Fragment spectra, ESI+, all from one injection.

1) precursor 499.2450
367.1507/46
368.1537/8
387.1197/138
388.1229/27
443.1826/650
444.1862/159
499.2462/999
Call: Mass differences fit C4H8 to 443.1826. Best ion formula, uncertain: C32H36O3P+. This scan alone may not settle the call. RT 59.8 min.

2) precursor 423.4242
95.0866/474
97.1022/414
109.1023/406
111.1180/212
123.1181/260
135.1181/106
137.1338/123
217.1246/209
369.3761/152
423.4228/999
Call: Likely formula C28H54O2 ([M+H]+, ion C28H55O2+). RT 60.0 min.

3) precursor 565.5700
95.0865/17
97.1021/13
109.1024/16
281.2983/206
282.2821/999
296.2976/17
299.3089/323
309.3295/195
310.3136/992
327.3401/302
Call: Peaks explained: 327.3401 C20H43N2O+, 310.3136 C20H40NO+, 299.3089 C18H39N2O+, 282.2821 C18H36NO+. Likely N-[2-(hexadecanoylamino)ethyl]octadecanamide, CCCCCCCCCCCCCCCCCC(=O)NCCNC(=O)CCCCCCCCCCCCCCC or a close isomer (C36H72N2O2, [M+H]+). Likely class: Fatty Acyls. RT 60.2 min.
Chance of each structure for C36H72N2O2 [M+H]+: N-[2-(hexadecanoylamino)ethyl]octadecanamide, CCCCCCCCCCCCCCCCCC(=O)NCCNC(=O)CCCCCCCCCCCCCCC: 0.73; something else: 0.27

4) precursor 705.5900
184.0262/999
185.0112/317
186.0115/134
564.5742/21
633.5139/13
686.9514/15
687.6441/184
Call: Best ion formula, uncertain: C39H82N2O6P+. RT 60.6 min.

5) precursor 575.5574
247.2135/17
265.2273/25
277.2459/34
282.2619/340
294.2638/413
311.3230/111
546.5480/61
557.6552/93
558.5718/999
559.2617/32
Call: The ion is C37H71N2O2+. This scan alone may not settle the call. Much of the strong signal is not assigned to this ion. RT 60.7 min.

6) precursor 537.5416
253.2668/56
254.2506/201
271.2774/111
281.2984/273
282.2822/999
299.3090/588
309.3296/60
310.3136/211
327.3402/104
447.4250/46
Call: Assigned ions: 310.3136 C20H40NO+, 299.3090 C18H39N2O+, 282.2822 C18H36NO+, 281.2984 C18H37N2+, 271.2774 C16H35N2O+, 254.2506 C16H32NO+. Likely formula C34H68N2O2 ([M+H]+, ion C34H69N2O2+). Likely class: Fatty Acyls. RT 61.1 min.
Chance of each structure for C34H68N2O2 [M+H]+: N-[2-(hexadecanoylamino)ethyl]hexadecanamide, CCCCCCCCCCCCCCCC(=O)NCCNC(=O)CCCCCCCCCCCCCCC: 0.30; CCCCCCCCCCCCCCCCCC(=O)NCCNC(=O)CCCCCCCCCCCCC (in silico): 0.04; something else: 0.66

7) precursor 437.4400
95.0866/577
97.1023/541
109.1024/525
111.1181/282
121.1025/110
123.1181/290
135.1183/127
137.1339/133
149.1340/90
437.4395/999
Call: Main product ions: 109.1024 C8H13+, 97.1023 C7H13+, 95.0866 C7H11+. Likely formula C29H56O2 ([M+H]+, ion C29H57O2+). RT 61.5 min.

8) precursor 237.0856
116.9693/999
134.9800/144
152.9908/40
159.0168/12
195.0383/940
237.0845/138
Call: Probably not a sample metabolite as such: calcium adduct ion, CaC8H21O3S+. This scan alone may not settle the call. RT 61.5 min.

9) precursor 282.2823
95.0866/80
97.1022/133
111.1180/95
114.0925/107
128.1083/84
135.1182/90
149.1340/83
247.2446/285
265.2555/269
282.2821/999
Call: Mass differences fit NH3 to 265.2555, H2O + NH3 to 247.2446. Peaks explained: 265.2555 C18H33O+, 247.2446 C18H31+, 97.1022 C7H13+. Likely the lipid FA 18:1 amide (C18H35NO, [M+H]+). RT 61.6 min.

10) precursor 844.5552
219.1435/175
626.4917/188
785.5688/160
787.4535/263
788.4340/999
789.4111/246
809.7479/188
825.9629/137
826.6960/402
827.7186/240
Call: Best ion formula, uncertain: C48H79NO9P+. This scan alone may not settle the call. RT 61.8 min.

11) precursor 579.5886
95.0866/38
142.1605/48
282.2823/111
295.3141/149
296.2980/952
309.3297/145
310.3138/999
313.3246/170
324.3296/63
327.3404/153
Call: Assigned ions: 327.3404 C20H43N2O+, 313.3246 C19H41N2O+, 310.3138 C20H40NO+, 296.2980 C19H38NO+. [M+H]+ of C37H74N2O2; a weak lead is N-[2-(heptadecanoylamino)ethyl]octadecanamide, CCCCCCCCCCCCCCCCCC(=O)NCCNC(=O)CCCCCCCCCCCCCCCC or something close to it. RT 62.1 min.
Chance of each structure for C37H74N2O2 [M+H]+: N-[2-(heptadecanoylamino)ethyl]octadecanamide, CCCCCCCCCCCCCCCCCC(=O)NCCNC(=O)CCCCCCCCCCCCCCCC: 0.43; something else: 0.57

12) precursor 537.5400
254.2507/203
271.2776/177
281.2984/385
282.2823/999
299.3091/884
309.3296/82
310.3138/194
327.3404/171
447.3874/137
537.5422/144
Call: Fragments: 299.3091 C18H39N2O+, 282.2823 C18H36NO+. Likely formula C34H68N2O2 ([M+H]+, ion C34H69N2O2+). Likely class: Fatty Acyls. RT 62.2 min.
Chance of each structure for C34H68N2O2 [M+H]+: N-[2-(hexadecanoylamino)ethyl]hexadecanamide, CCCCCCCCCCCCCCCC(=O)NCCNC(=O)CCCCCCCCCCCCCCC: 0.30; CCCCCCCCCCCCCCCCCC(=O)NCCNC(=O)CCCCCCCCCCCCC (in silico): 0.04; something else: 0.66

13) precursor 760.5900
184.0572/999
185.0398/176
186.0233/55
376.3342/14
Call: The ion is C42H83NO8P+. This scan alone may not settle the call. RT 62.4 min.

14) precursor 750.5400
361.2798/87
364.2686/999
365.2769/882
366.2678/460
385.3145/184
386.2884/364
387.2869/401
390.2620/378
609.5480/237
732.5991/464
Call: Main product ions: 385.3145 C26H41O2+, 366.2678 C21H36NO4+. Best ion formula, uncertain: C43H77NO7P+. RT 63.1 min.

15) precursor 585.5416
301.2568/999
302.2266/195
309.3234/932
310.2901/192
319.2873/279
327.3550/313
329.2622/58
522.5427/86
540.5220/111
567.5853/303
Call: Mass differences fit CH3NO to 540.5220. Likely formula C38H68N2O2 ([M+H]+, ion C38H69N2O2+). This scan alone may not settle the call. RT 63.4 min.

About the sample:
Sample origin: Mus musculus
MS platform: LTQ Orbitrap Velos
Preparation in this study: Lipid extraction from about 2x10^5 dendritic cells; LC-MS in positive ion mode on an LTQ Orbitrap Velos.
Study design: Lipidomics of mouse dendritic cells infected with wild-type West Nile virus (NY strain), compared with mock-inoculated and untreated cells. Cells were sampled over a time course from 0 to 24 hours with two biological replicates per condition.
Material: dendritic cells
Time: 0 h
Method: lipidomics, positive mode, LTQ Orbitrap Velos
Treatment: untreated
Dataset: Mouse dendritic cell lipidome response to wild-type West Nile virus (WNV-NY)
